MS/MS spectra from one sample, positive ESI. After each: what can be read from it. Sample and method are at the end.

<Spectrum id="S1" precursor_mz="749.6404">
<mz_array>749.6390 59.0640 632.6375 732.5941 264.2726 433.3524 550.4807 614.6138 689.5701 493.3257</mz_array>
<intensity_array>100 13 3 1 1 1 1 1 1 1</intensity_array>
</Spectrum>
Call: Ion formula C45H85N2O6+; adduct and structure open. This ion alone may not settle the call. It comes off at 531 s.

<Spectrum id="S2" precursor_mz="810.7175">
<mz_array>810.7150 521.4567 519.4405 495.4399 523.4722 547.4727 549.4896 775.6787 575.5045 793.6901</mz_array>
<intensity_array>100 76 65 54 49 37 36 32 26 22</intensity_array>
<ion>"C49H96NO7+ precursor" "C33H61O4+" "" "C31H59O4+" "C33H63O4+" "" "C35H65O4+" "C49H91O6+ (H2O + NH3 lost)" "" "C49H93O7+ (NH3 lost)"</ion>
</Spectrum>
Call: Best ion formula, uncertain: C49H96NO7+. It comes off at 520 s.

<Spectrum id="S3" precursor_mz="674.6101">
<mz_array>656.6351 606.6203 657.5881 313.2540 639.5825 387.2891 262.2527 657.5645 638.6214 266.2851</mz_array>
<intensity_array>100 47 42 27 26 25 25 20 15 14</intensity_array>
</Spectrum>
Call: Ion formula C43H80NO4+; adduct and structure open. It comes off at 512 s.

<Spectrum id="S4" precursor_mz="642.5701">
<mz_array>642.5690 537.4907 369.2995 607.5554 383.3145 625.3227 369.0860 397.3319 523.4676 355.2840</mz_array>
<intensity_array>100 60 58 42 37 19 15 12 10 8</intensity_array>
<ion>"C38H76NO6+ precursor" "C34H65O4+" "C22H41O4+" "" "C23H43O4+" "" "" "C24H45O4+" "" "C21H39O4+"</ion>
</Spectrum>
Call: Best ion formula, uncertain: C38H76NO6+. It comes off at 510 s.

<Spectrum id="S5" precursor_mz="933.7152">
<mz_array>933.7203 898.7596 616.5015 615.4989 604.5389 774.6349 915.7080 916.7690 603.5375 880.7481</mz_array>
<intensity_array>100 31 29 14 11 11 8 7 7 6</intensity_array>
<ion>"C57H98NaO8+ precursor" "" "" "" "" "" "C57H96NaO7+ (H2O lost)" "" "" ""</ion>
</Spectrum>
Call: Ion formula C57H98NaO8+; adduct and structure open. Class: Glycerolipids. This ion alone may not settle the call. It comes off at 524 s.

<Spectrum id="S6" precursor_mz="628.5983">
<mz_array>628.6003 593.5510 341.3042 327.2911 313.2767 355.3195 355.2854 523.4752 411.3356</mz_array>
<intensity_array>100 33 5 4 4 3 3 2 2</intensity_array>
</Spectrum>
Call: Best ion formula, uncertain: C40H79NNaO2+. This ion alone may not settle the call. It comes off at 514 s.

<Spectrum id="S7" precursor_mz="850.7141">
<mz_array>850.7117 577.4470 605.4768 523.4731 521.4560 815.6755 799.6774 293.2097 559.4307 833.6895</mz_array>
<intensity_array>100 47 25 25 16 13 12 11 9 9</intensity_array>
<ion>"C51H96NO8+ precursor" "C35H61O6+" "C37H65O6+" "C33H63O4+" "C33H61O4+" "C51H91O7+ (H2O + NH3 lost)" "" "" "" "C51H93O8+ (NH3 lost)"</ion>
</Spectrum>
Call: Best ion formula, uncertain: C51H96NO8+. It comes off at 511 s.

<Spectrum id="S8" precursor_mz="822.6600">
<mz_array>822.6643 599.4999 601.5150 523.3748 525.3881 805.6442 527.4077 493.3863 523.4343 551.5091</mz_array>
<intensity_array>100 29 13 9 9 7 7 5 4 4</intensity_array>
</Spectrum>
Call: Best ion formula, uncertain: C52H88NO6+. It comes off at 549 s.

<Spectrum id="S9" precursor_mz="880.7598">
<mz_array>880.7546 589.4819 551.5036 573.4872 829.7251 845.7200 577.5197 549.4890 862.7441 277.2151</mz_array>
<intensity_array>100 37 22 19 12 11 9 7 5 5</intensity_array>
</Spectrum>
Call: Formula: undetermined. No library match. It comes off at 543 s.

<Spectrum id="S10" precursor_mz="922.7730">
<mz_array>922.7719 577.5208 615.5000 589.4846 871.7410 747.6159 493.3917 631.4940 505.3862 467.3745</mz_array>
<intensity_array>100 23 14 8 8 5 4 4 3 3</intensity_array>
<ion>"C55H104NO9+ precursor" "C37H69O4+" "" "C37H65O5+" "" "C46H83O7+" "C30H53O5+" "" "C38H49+" "C28H51O5+"</ion>
</Spectrum>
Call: Best ion formula, uncertain: C55H104NO9+. It comes off at 523 s.

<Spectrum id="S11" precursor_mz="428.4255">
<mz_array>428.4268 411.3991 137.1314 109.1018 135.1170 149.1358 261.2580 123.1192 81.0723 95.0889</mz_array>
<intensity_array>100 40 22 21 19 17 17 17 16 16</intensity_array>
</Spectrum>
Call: Best ion formula, uncertain: C30H54N+. A better scan would help confirm this. It comes off at 509 s.

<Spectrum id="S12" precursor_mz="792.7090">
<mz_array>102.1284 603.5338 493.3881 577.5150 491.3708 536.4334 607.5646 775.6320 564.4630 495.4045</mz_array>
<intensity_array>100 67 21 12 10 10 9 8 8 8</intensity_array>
<ion>"" "C39H71O4+" "C30H53O5+" "" "" "C32H58NO5+" "C39H75O4+" "" "C34H62NO5+" "C30H55O5+"</ion>
</Spectrum>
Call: Best ion formula, uncertain: C49H94NO6+. It comes off at 531 s.

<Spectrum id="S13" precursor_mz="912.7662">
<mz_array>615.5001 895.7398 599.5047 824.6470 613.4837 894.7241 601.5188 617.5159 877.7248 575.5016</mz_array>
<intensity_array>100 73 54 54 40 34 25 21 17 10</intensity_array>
<ion>"C39H67O5+" "C57H99O7+ (NH3 lost)" "C39H67O4+" "" "C39H65O5+" "" "C39H69O4+" "C39H69O5+" "" "C37H67O4+"</ion>
</Spectrum>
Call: Best ion formula, uncertain: C57H102NO7+. It comes off at 547 s.

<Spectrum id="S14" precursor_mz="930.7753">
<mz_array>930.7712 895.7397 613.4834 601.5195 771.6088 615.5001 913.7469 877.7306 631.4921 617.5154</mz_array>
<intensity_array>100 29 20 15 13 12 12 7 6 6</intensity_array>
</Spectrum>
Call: Mass differences fit NH3 to 913.7469, H2O + NH3 to 895.7397. Formula: undetermined. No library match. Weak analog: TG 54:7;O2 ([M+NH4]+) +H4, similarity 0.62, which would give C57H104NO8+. It comes off at 511 s.

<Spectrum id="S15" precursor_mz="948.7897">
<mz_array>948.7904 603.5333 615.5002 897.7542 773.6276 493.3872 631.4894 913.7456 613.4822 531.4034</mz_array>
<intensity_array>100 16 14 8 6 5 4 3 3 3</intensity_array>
<ion>"C57H106NO9+ precursor" "C39H71O4+" "C39H67O5+" "" "C48H85O7+" "" "" "" "" "C33H55O5+"</ion>
</Spectrum>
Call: Best ion formula, uncertain: C57H106NO9+. It comes off at 527 s.

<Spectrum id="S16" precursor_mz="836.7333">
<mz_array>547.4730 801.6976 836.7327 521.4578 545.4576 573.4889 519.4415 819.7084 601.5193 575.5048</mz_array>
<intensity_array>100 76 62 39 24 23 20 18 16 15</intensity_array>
<ion>"C35H63O4+" "C51H93O6+ (H2O + NH3 lost)" "C51H98NO7+ precursor" "C33H61O4+" "" "" "C33H59O4+" "C51H95O7+ (NH3 lost)" "" "C37H67O4+"</ion>
</Spectrum>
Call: Best ion formula, uncertain: C51H98NO7+. It comes off at 521 s.

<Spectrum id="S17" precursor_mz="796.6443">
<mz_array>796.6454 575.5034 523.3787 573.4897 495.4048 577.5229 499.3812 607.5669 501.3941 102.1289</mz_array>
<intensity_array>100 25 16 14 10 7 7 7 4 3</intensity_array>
<ion>"C50H86NO6+ precursor" "C37H67O4+" "C34H51O4+" "C37H65O4+" "C30H55O5+" "C37H69O4+" "C32H51O4+" "C39H75O4+" "C32H53O4+" ""</ion>
</Spectrum>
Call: Best ion formula, uncertain: C50H86NO6+. It comes off at 546 s.

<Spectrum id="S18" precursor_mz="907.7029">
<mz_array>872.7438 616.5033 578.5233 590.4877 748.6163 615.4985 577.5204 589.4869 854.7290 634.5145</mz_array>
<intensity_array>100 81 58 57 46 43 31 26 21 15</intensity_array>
<ion>"" "" "" "" "" "" "" "C37H65O5+" "" ""</ion>
</Spectrum>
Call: Ion formula C55H96NaO8+; adduct and structure open. Class: Glycerolipids. This ion alone may not settle the call. It comes off at 522 s.

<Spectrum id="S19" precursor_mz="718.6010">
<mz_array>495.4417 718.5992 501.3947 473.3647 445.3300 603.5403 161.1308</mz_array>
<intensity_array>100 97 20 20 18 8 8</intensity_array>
<ion>"C31H59O4+" "C44H80NO6+ precursor" "C32H53O4+" "C30H49O4+" "C28H45O4+" "" ""</ion>
</Spectrum>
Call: Tentatively (3-hexadecanoyloxy-2-octadecanoyloxypropyl) benzoate, CCCCCCCCCCCCCCCCCC(=O)OC(COC(=O)CCCCCCCCCCCCCCC)COC(=O)c1ccccc1 or a related isomer (C44H76O6, [M+NH4]+). It comes off at 528 s.

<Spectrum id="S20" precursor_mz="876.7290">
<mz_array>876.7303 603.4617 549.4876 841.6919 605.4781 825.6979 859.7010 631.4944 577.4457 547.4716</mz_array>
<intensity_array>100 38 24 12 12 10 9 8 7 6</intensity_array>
<ion>"C53H98NO8+ precursor" "C37H63O6+" "C35H65O4+" "C53H93O7+ (H2O + NH3 lost)" "C37H65O6+" "" "C53H95O8+ (NH3 lost)" "C39H67O6+" "C35H61O6+" "C35H63O4+"</ion>
</Spectrum>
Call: Best ion formula, uncertain: C53H98NO8+. It comes off at 516 s.

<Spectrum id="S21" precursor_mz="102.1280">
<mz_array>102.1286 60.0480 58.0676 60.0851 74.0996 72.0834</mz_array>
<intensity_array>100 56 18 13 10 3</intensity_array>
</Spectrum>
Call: Best ion formula, uncertain: C6H16N+. Possibly formed in the source. It comes off at 525 s.

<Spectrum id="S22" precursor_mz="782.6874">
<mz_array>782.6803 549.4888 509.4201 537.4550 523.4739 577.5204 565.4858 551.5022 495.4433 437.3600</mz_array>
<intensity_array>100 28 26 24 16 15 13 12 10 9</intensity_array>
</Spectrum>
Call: Formula: undetermined. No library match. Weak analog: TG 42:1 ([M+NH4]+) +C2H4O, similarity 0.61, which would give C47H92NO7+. It comes off at 523 s.

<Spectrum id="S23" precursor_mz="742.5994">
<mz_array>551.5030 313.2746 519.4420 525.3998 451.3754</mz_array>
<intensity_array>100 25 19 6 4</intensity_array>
<ion>"" "C19H37O3+" "" "" "C26H52NaO4+"</ion>
</Spectrum>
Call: Best ion formula, uncertain: C44H81NNaO6+. This ion alone may not settle the call. It comes off at 513 s.

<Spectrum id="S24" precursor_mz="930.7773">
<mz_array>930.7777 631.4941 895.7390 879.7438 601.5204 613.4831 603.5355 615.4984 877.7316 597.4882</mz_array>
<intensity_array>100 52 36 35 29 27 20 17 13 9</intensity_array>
<ion>"C57H104NO8+ precursor" "C39H67O6+" "C57H99O7+ (H2O + NH3 lost)" "" "C39H69O4+" "C39H65O5+" "C39H71O4+" "C39H67O5+" "C57H97O6+ (2 H2O + NH3 lost)" "C39H65O4+"</ion>
</Spectrum>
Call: Best ion formula, uncertain: C57H104NO8+. It comes off at 539 s.

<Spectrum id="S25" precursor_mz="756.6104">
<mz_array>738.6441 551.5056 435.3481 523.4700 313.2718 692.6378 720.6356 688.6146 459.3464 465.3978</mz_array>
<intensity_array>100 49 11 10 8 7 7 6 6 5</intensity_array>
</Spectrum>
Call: Best ion formula, uncertain: C47H82NO6+. A better scan would help confirm this. It comes off at 513 s.

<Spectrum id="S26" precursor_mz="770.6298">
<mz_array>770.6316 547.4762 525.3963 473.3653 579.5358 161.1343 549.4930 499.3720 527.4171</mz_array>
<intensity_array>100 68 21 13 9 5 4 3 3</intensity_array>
<ion>"C48H84NO6+ precursor" "" "C34H53O4+" "C30H49O4+" "C37H71O4+" "" "" "" ""</ion>
</Spectrum>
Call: Best ion formula, uncertain: C48H84NO6+. It comes off at 538 s.

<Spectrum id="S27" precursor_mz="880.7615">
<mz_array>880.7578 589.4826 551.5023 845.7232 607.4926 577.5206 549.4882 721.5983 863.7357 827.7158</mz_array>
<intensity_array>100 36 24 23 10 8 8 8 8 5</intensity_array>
<ion>"C53H102NO8+ precursor" "" "C35H67O4+" "C53H97O7+ (H2O + NH3 lost)" "C37H67O6+" "C37H69O4+" "C35H65O4+" "C44H81O7+" "C53H99O8+ (NH3 lost)" "C53H95O6+ (2 H2O + NH3 lost)"</ion>
</Spectrum>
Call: Ion formula C53H102NO8+; adduct and structure open. It comes off at 523 s.

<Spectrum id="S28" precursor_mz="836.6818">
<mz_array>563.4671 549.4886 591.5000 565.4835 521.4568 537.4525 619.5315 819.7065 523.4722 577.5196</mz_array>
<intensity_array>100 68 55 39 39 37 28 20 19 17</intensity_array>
<ion>"C35H63O5+" "C35H65O4+" "C37H67O5+" "C35H65O5+" "C33H61O4+" "C33H61O5+" "C39H71O5+" "" "C33H63O4+" "C37H69O4+"</ion>
</Spectrum>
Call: Best ion formula, uncertain: C53H90NO6+. It comes off at 543 s.

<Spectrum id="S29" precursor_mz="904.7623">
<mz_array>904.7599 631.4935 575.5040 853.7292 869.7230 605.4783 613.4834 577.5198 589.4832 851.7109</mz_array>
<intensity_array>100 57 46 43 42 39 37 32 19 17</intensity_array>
<ion>"C55H102NO8+ precursor" "C39H67O6+" "C37H67O4+" "" "C55H97O7+ (H2O + NH3 lost)" "C37H65O6+" "" "C37H69O4+" "C37H65O5+" "C55H95O6+ (2 H2O + NH3 lost)"</ion>
</Spectrum>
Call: Best ion formula, uncertain: C55H102NO8+. It comes off at 536 s.

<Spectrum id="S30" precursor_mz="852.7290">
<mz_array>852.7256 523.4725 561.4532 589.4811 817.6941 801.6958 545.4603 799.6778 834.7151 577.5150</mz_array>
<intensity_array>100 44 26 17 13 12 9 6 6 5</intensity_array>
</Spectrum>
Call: Best ion formula, uncertain: C51H98NO8+. It comes off at 529 s.

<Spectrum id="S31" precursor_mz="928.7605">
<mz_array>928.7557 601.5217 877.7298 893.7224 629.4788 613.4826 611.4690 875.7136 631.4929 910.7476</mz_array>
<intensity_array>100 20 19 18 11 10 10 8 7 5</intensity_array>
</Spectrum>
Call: Mass differences fit H2O + NH3 to 893.7224. Formula: undetermined. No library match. It comes off at 526 s.

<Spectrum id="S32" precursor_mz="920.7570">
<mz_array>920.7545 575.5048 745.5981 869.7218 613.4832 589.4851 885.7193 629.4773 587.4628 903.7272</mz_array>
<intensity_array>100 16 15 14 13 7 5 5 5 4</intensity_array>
<ion>"C55H102NO9+ precursor" "C37H67O4+" "C46H81O7+" "" "" "C37H65O5+" "C55H97O8+ (H2O + NH3 lost)" "" "" "C55H99O9+ (NH3 lost)"</ion>
</Spectrum>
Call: Best ion formula, uncertain: C55H102NO9+. It comes off at 503 s.

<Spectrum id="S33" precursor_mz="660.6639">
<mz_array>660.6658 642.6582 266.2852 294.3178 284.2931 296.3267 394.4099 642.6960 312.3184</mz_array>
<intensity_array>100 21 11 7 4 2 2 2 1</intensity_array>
<ion>"C44H86NO2+ precursor" "C44H84NO+ (H2O lost)" "C18H36N+" "C20H40N+" "" "" "" "" ""</ion>
</Spectrum>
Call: C44H86NO2+; most likely C44H87NO3 as [M+H-H2O]+. No structure assigned. It comes off at 538 s.
Ranked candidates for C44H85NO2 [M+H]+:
- Cer(m18:1(4E)/26:1(17Z)), CCCCCCCCC=CCCCCCCCCCCCCCCCC(=O)NC(C)C(O)C=CCCCCCCCCCCCCC: 0.11
- something else: 0.89

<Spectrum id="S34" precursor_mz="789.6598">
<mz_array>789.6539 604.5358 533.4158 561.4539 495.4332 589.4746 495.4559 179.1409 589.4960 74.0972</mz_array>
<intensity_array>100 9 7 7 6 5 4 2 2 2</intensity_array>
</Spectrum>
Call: Low-mass fragments fit 74.0972 C4H12N+. Formula: undetermined. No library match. It comes off at 517 s.

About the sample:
Method: positive ion mode
Run type: pooled QC
Dataset: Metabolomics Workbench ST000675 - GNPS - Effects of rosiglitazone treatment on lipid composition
